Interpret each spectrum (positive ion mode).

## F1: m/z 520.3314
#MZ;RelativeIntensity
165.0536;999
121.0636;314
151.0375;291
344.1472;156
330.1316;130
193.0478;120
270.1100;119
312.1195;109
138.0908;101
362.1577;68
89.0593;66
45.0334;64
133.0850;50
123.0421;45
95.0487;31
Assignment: Low-mass fragments fit 89.0593 C4H9O2+, 45.0334 C2H5O+. No confident formula. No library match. It comes off at 1298 s.

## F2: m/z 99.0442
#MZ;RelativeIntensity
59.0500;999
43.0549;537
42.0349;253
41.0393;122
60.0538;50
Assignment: Low-mass fragments fit 59.0500 C3H7O+, 43.0549 C3H7+, 42.0349 C2H4N+, 41.0393 C3H5+. No confident formula. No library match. It comes off at 218 s.

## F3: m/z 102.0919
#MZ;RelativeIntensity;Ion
43.0537;999;C3H7+ (C2H5NO lost)
42.0337;466;C2H4N+ (C3H8O lost)
41.0378;146;C3H5+ (C2H7NO lost)
61.0056;79;
44.0576;31;
Assignment: Best ion formula, uncertain: C5H12NO+. It comes off at 548 s.

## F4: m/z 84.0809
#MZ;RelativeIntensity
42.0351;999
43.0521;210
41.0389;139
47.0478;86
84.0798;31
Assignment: Best ion formula, uncertain: C5H10N+. Another ion of the same compound would help confirm this. It comes off at 257 s.

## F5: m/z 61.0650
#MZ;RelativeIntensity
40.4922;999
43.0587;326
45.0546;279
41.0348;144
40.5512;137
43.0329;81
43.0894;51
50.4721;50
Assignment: Best ion formula, uncertain: C3H9O+. Some main peaks are unassigned, so the spectrum may be mixed. It comes off at 523 s.

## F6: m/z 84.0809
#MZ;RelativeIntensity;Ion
42.0345;999;C2H4N+ (C3H6 lost)
43.0539;257;C3H7+ (C2H3N lost)
43.0359;187;
41.0395;72;C3H5+ (C2H5N lost)
Assignment: C5H10N+; most likely C5H9N as [M+H]+. No structure assigned. Class: Organonitrogen compounds. It comes off at 1013 s.
Possible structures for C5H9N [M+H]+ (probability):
Isovaleronitrile, CC(C)CC#N, p=0.16
not listed, p=0.84

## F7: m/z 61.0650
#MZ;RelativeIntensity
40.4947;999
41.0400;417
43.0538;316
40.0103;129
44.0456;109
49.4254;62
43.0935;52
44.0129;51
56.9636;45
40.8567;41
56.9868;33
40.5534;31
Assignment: Best ion formula, uncertain: C3H9O+. A better scan would help confirm this. Some main peaks are unassigned, so the spectrum may be mixed. It comes off at 808 s.

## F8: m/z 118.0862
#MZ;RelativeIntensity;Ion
59.0499;999;C3H7O+ (C2H5NO lost)
43.0553;356;
72.0816;199;C4H10N+ (CH2O2 lost)
94.0396;133;
67.0298;47;
41.0388;45;C3H5+ (C2H7NO2 lost)
60.0536;38;
55.0544;36;
Assignment: Best ion formula, uncertain: C5H12NO2+. This spectrum alone may not be enough to confirm it. It comes off at 286 s.

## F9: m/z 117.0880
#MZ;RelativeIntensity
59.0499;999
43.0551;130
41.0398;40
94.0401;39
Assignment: The ion at 59.0499 would be the monomer if this is a proton-bound dimer. No confident formula. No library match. It comes off at 361 s.

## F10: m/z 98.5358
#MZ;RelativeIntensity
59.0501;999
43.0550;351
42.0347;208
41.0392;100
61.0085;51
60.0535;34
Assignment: No confident formula. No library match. It comes off at 986 s.

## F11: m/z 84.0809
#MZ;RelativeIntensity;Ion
42.0346;999;C2H4N+ (C3H6 lost)
43.0503;331;
41.0384;140;C3H5+ (C2H5N lost)
47.0498;34;
Assignment: C5H10N+; most likely C5H9N as [M+H]+. No structure assigned. Class: Organonitrogen compounds. It comes off at 328 s.
Possible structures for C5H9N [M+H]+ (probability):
Isovaleronitrile, CC(C)CC#N, p=0.16
not listed, p=0.84

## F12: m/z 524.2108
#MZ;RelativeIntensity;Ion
165.0539;999;C9H9O3+
121.0639;360;C8H9O+
151.0374;304;C8H7O3+
330.1318;135;C18H20NO5+
193.0492;113;C10H9O4+
344.1477;111;C19H22NO5+
166.0566;101;
270.1096;100;
312.1209;100;C18H18NO4+
138.0900;93;C8H12NO+
165.1665;46;
95.0488;46;C6H7O+
362.1593;46;C19H24NO6+
123.0444;34;
122.0657;33;
345.1527;31;
Assignment: C25H34NO11+; most likely C25H33NO11 as [M+H]+. No structure assigned. It comes off at 1301 s.
Possible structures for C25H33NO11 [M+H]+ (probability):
Deacetylisoipecoside, C=CC1C(OC2OC(CO)C(O)C(O)C2O)OC=C(C(=O)OC)C1CC1NCCc2cc(O)c(O)cc21, p=0.43
C=CC1C(OC2OC(CO)C(O)C(O)C2O)OC=C(C(=O)O)C1CC1NCCc2cc(OC)c(O)cc21, p=0.03
not listed, p=0.54

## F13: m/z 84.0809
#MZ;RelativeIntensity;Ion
42.0347;999;C2H4N+ (C3H6 lost)
43.0514;236;
41.0393;138;C3H5+ (C2H5N lost)
Assignment: C5H10N+; most likely C5H9N as [M+H]+. No structure assigned. Class: Organonitrogen compounds. It comes off at 457 s.
Possible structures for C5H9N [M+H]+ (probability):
Isovaleronitrile, CC(C)CC#N, p=0.16
not listed, p=0.84

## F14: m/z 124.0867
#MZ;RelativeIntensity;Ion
42.0342;999;C2H4N+ (C4H6N2 lost)
124.0859;931;C6H10N3+ precursor
84.0412;58;
83.0594;44;C4H7N2+ (C2H3N lost)
Assignment: C6H10N3+; most likely C6H9N3 as [M+H]+. No structure assigned. It comes off at 2162 s.
Possible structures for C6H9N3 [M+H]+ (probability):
2,4,6-trimethyl-1,3,5-triazine, Cc1nc(C)nc(C)n1, p=0.16
not listed, p=0.84

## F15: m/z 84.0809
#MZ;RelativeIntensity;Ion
42.0348;999;C2H4N+ (C3H6 lost)
43.0539;224;C3H7+ (C2H3N lost)
43.0363;157;
41.0397;134;
47.0499;41;
Assignment: C5H10N+; most likely C5H9N as [M+H]+. No structure assigned. Class: Organonitrogen compounds. It comes off at 22 s.
Possible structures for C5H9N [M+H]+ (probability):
Isovaleronitrile, CC(C)CC#N, p=0.16
not listed, p=0.84

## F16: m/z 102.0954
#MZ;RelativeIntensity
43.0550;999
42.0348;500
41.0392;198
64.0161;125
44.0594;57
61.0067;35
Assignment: No confident formula. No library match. It comes off at 1846 s.

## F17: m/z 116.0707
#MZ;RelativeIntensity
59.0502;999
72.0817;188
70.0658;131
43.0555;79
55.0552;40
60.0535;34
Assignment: Best ion formula, uncertain: C5H10NO2+. This spectrum alone may not be enough to confirm it. It comes off at 240 s.

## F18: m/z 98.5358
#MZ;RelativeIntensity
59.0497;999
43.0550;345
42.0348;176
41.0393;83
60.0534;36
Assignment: No confident formula. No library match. It comes off at 604 s.

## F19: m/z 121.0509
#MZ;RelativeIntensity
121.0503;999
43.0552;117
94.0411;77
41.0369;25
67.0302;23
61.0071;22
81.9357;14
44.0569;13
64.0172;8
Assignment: Best ion formula, uncertain: C5H5N4+. This spectrum alone may not be enough to confirm it. It comes off at 11 s.

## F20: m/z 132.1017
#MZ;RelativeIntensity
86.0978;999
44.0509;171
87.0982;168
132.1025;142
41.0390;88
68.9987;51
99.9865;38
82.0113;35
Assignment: Best ion formula, uncertain: C6H14NO2+. This spectrum alone may not be enough to confirm it. It comes off at 436 s.

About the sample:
Species: Fraxinus excelsior
MS platform: 6520 Q-TOF LC/MS (Agilent)
Health: high susceptibility to ash dieback
Material: leaf
Extract: 80% methanol
Genotype: tree genotype H
Study: MetaboLights MTBLS372 - GNPS Metabolomic profiling of Fraxinus excelsior genotypes tolerant or susceptible to ash dieback disease reveals changes in iridoid glycosides
Repository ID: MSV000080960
